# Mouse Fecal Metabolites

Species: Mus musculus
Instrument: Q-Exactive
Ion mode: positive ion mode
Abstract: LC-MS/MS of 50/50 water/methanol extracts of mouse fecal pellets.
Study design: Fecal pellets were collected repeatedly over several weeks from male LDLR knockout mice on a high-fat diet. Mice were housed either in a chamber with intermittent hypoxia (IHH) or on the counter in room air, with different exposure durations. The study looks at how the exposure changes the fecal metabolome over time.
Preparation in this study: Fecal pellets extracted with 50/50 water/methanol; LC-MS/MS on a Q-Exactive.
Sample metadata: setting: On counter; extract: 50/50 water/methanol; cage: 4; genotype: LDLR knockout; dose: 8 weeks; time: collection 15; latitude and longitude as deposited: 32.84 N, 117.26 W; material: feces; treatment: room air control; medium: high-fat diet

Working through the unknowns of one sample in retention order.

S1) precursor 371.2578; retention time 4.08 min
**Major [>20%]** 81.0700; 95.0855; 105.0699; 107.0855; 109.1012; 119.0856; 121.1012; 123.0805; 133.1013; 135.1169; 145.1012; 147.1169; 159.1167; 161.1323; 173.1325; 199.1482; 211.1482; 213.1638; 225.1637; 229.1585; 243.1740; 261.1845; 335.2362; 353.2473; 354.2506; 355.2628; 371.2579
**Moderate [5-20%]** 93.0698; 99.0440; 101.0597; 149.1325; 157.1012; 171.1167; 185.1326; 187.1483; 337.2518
Composition C24H35O3+; not identified further. Possibly formed in the source.
Annotated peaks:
m/z 81.0700 C6H9+
m/z 93.0698 C7H9+
m/z 95.0855 C7H11+
m/z 99.0440 C5H7O2+
m/z 101.0597 C5H9O2+
m/z 105.0699 C8H9+
m/z 107.0855 C8H11+
m/z 109.1012 C8H13+
m/z 119.0856 C9H11+
m/z 121.1012 C9H13+
m/z 123.0805 C8H11O+
m/z 133.1013 C10H13+
m/z 135.1169 C10H15+
m/z 145.1012 C11H13+
m/z 147.1169 C11H15+
m/z 149.1325 C11H17+
m/z 157.1012 C12H13+
m/z 159.1167 C12H15+
m/z 161.1323 C12H17+
m/z 171.1167 C13H15+
m/z 173.1325 C13H17+
m/z 185.1326 C14H17+
m/z 187.1483 C14H19+
m/z 199.1482 C15H19+
m/z 211.1482 C16H19+
m/z 213.1638 C16H21+
m/z 225.1637 C17H21+
m/z 229.1585 C16H21O+
m/z 243.1740 C17H23O+
m/z 261.1845 C17H25O2+
m/z 335.2362 C24H31O+ loss of 2 H2O
m/z 353.2473 C24H33O2+ loss of H2O
m/z 371.2579 C24H35O3+ precursor

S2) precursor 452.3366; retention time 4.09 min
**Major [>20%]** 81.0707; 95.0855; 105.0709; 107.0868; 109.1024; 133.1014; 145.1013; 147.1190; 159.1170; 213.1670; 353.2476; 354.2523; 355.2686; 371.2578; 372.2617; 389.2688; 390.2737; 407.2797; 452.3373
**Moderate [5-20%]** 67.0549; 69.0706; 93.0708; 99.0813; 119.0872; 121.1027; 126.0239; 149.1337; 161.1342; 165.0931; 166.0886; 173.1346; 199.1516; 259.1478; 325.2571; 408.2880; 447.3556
C26H46NO5+; most likely C26H42O5 as [M+NH4]+. No structure assigned. Class: Steroids and steroid derivatives.
Annotated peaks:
m/z 67.0549 C5H7+
m/z 69.0706 C5H9+
m/z 81.0707 C6H9+
m/z 93.0708 C7H9+
m/z 95.0855 C7H11+
m/z 99.0813 C6H11O+
m/z 105.0709 C8H9+
m/z 133.1014 C10H13+
m/z 145.1013 C11H13+
m/z 159.1170 C12H15+
m/z 353.2476 C24H33O2+ loss of C2H13NO3
m/z 371.2578 C24H35O3+ loss of C2H11NO2
m/z 389.2688 C24H37O4+ loss of C2H9NO
m/z 407.2797 C24H39O5+ loss of C2H7N
m/z 408.2880 C24H40O5+•
m/z 452.3373 C26H46NO5+ precursor

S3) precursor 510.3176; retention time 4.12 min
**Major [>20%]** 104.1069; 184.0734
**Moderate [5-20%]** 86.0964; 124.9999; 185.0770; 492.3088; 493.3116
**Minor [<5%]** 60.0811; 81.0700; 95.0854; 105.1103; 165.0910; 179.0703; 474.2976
A weak lead: LPC 16:1;O, C24H48NO8P, [M+H]+.
Annotated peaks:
m/z 60.0811 C3H10N+
m/z 86.0964 C5H12N+
m/z 104.1069 C5H14NO+
m/z 124.9999 C2H6O4P+
m/z 184.0734 C5H15NO4P+
m/z 492.3088 C24H47NO7P+ loss of H2O

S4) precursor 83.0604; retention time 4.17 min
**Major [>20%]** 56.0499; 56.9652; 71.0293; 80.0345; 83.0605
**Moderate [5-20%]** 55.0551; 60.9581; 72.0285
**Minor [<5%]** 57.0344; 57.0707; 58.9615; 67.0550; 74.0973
Composition C4H7N2+; not identified further. A better scan would help confirm this.

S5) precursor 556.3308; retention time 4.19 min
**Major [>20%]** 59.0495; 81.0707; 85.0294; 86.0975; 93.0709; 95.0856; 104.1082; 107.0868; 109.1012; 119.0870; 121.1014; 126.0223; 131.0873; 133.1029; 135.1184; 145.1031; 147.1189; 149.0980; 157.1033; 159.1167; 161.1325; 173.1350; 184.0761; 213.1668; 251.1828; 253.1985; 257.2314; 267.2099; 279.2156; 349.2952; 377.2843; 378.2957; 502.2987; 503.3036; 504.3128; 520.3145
Mass differences fit 3 H2O to 502.2987. Small ions: 161.1325 C12H17+, 159.1167 C12H15+, 121.1014 C9H13+, 109.1012 C8H13+, 95.0856 C7H11+, 93.0709 C7H9+, 86.0975 C5H12N+, 85.0294 C4H5O2+, 81.0707 C6H9+, 59.0495 C3H7O+. No confident formula. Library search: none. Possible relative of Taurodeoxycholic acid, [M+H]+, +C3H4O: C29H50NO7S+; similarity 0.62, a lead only.

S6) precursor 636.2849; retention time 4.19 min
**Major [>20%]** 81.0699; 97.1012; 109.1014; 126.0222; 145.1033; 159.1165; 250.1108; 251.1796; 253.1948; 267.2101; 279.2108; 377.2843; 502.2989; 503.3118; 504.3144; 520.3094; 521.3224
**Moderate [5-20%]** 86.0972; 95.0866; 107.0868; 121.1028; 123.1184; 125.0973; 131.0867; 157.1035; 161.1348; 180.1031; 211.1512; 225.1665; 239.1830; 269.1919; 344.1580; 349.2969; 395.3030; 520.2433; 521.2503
Tentative composition C29H50NO10S2+.
Annotated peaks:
m/z 81.0699 C6H9+
m/z 86.0972 C5H12N+
m/z 95.0866 C7H11+
m/z 97.1012 C7H13+
m/z 109.1014 C8H13+
m/z 126.0222 C2H8NO3S+
m/z 159.1165 C12H15+
m/z 161.1348 C9H21S+
m/z 180.1031 C10H14NO2+
m/z 211.1512 C13H23S+
m/z 225.1665 C14H25S+
m/z 239.1830 C15H27S+
m/z 250.1108 C10H20NO4S+
m/z 251.1796 C19H23+
m/z 253.1948 C19H25+
m/z 267.2101 C20H27+
m/z 269.1919 C16H29OS+
m/z 279.2108 C21H27+
m/z 344.1580 C13H30NO5S2+
m/z 377.2843 C27H37O+
m/z 520.2433 C24H42NO7S2+

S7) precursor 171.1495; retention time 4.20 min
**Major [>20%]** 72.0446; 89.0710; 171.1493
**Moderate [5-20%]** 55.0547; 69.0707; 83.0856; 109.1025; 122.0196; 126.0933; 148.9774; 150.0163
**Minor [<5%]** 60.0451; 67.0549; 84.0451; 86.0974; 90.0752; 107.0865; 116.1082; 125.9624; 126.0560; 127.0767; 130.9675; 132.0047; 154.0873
[M+H]+ of C9H18N2O; best candidate, uncertain: 3-Cyclohexyl-1,1-dimethylurea, CN(C)C(=O)NC1CCCCC1.
Candidates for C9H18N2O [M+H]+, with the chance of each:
3-Cyclohexyl-1,1-dimethylurea, CN(C)C(=O)NC1CCCCC1 0.62
something else 0.38
Annotated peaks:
m/z 55.0547 C4H7+
m/z 69.0707 C5H9+
m/z 72.0446 C3H6NO+ loss of C6H13N
m/z 83.0856 C6H11+ loss of C3H8N2O
m/z 86.0974 C5H12N+ loss of C4H7NO
m/z 89.0710 C3H9N2O+ loss of C6H10
m/z 171.1493 C9H19N2O+ precursor

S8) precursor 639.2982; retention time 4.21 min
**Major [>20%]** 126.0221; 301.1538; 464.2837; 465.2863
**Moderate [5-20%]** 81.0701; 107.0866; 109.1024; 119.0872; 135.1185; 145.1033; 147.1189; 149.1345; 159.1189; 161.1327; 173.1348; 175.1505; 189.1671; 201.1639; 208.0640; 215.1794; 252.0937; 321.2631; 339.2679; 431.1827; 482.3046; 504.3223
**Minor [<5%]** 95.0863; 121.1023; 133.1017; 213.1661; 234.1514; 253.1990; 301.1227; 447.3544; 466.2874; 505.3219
Small ions: 161.1327 C12H17+, 81.0701 C6H9+. No confident formula. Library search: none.

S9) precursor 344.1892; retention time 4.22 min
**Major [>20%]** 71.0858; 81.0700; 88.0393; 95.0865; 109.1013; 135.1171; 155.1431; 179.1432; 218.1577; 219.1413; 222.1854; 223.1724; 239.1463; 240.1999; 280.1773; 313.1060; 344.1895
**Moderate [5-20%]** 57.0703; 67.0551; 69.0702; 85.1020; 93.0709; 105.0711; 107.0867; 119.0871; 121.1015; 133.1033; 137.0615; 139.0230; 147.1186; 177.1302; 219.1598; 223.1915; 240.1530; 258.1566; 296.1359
C17H30NO4S+; most likely C17H29NO4S as [M+H]+. No structure assigned.
Annotated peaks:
m/z 57.0703 C4H9+
m/z 67.0551 C5H7+
m/z 69.0702 C5H9+
m/z 71.0858 C5H11+
m/z 81.0700 C6H9+
m/z 85.1020 C6H13+
m/z 88.0393 C3H6NO2+
m/z 93.0709 C7H9+
m/z 95.0865 C7H11+
m/z 109.1013 C8H13+
m/z 121.1015 C9H13+
m/z 135.1171 C10H15+
m/z 155.1431 C10H19O+
m/z 177.1302 C9H21OS+
m/z 179.1432 C12H19O+
m/z 218.1577 C11H24NOS+
m/z 219.1413 C11H23O2S+
m/z 219.1598 C11H23O4+
m/z 222.1854 C14H24NO+
m/z 239.1463 C14H23OS+
m/z 344.1895 C17H30NO4S+ precursor

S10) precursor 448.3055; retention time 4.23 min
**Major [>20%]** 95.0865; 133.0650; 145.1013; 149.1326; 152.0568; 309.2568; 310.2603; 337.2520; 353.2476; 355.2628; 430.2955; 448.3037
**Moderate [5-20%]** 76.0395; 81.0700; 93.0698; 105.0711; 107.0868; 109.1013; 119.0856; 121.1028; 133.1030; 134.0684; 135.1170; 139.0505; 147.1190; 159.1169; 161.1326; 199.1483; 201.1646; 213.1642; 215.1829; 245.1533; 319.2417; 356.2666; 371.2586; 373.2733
C26H42NO5+; most likely C26H41NO5 as [M+H]+. No structure assigned.
Candidates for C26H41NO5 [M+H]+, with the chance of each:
CC(CCC(=O)NCC(=O)O)C1CCC2C3CCC4CC(O)CCC4(C)C3CC(=O)C12C (in silico) 0.14
something else 0.86
Annotated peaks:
m/z 76.0395 C2H6NO2+
m/z 81.0700 C6H9+
m/z 93.0698 C7H9+
m/z 95.0865 C7H11+
m/z 109.1013 C8H13+
m/z 119.0856 C9H11+
m/z 133.0650 C9H9O+
m/z 135.1170 C10H15+
m/z 145.1013 C11H13+
m/z 149.1326 C11H17+
m/z 159.1169 C12H15+
m/z 161.1326 C12H17+
m/z 199.1483 C15H19+
m/z 201.1646 C15H21+
m/z 213.1642 C16H21+
m/z 245.1533 C16H21O2+
m/z 309.2568 C23H33+
m/z 319.2417 C24H31+
m/z 337.2520 C24H33O+
m/z 353.2476 C24H33O2+ loss of C2H9NO3
m/z 355.2628 C24H35O2+ loss of C2H7NO3
m/z 371.2586 C24H35O3+ loss of C2H7NO2
m/z 373.2733 C24H37O3+ loss of C2H5NO2
m/z 430.2955 C26H40NO4+ loss of H2O
m/z 448.3037 C26H42NO5+ precursor

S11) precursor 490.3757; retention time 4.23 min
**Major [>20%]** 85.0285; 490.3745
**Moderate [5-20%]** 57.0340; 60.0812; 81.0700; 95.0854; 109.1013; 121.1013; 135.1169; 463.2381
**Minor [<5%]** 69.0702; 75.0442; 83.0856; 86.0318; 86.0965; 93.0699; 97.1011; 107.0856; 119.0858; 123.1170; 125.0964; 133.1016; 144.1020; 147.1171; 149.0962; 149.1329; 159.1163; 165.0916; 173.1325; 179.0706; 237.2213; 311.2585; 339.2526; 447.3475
Small ions: 135.1169 C10H15+, 121.1013 C9H13+, 109.1013 C8H13+, 95.0854 C7H11+, 85.0285 C4H5O2+, 81.0700 C6H9+, 60.0812 C3H10N+, 57.0340 C3H5O+. Often a marker: 85.0285 (the acylcarnitine marker); isomers are possible. Ranked ion formulas (unconfirmed): C26H52NO7+ (score 0.09, explains 87%). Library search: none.

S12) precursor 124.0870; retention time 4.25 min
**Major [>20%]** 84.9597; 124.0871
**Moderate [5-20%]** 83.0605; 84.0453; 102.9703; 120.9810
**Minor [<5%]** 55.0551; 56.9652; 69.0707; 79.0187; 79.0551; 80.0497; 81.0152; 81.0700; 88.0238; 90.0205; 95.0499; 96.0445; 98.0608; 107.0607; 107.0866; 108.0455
Tentative composition C6H10N3+. This spectrum alone may not be enough to confirm it.

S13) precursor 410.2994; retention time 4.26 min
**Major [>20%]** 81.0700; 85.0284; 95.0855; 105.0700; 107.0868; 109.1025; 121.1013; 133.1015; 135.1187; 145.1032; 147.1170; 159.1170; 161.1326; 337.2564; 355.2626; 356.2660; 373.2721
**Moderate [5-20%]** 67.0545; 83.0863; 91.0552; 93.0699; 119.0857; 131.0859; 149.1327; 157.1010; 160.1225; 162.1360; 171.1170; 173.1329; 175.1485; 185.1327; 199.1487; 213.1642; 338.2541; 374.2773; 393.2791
Likely Muricholic acid, CC(CCC(=O)O)C1CCC2C3C(O)C(O)C4CC(O)CCC4(C)C3CCC12C or a close isomer (C24H40O5, [M+H]+). What was isolated is the M+1 isotope of that ion.

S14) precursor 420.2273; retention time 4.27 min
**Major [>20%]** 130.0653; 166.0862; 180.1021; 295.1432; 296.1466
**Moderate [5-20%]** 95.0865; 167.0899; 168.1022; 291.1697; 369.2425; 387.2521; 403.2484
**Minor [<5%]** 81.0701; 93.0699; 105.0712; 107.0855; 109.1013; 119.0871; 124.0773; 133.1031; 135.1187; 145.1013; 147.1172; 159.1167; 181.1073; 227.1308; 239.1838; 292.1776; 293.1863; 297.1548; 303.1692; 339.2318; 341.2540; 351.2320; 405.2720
C25H30N3O3+; most likely C25H29N3O3 as [M+H]+. No structure assigned.
Annotated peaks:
m/z 81.0701 C6H9+
m/z 93.0699 C7H9+
m/z 95.0865 C7H11+
m/z 130.0653 C9H8N+
m/z 166.0862 C9H12NO2+
m/z 168.1022 C9H14NO2+
m/z 180.1021 C10H14NO2+
m/z 291.1697 C16H23N2O3+
m/z 295.1432 C18H19N2O2+
m/z 303.1692 C17H23N2O3+

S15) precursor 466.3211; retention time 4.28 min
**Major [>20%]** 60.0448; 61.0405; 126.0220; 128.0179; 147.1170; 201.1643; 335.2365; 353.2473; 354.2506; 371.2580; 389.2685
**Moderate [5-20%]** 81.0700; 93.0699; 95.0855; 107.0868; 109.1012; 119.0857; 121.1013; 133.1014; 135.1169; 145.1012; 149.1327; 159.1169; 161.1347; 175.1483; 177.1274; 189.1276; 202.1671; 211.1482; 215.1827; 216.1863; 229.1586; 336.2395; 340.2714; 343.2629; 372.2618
Small ions: 159.1169 C12H15+, 149.1327 C11H17+, 147.1170 C11H15+, 145.1012 C11H13+, 135.1169 C10H15+, 133.1014 C10H13+, 121.1013 C9H13+, 119.0857 C9H11+, 109.1012 C8H13+, 95.0855 C7H11+, 93.0699 C7H9+, 81.0700 C6H9+, 60.0448 C2H6NO+. No confident formula. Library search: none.
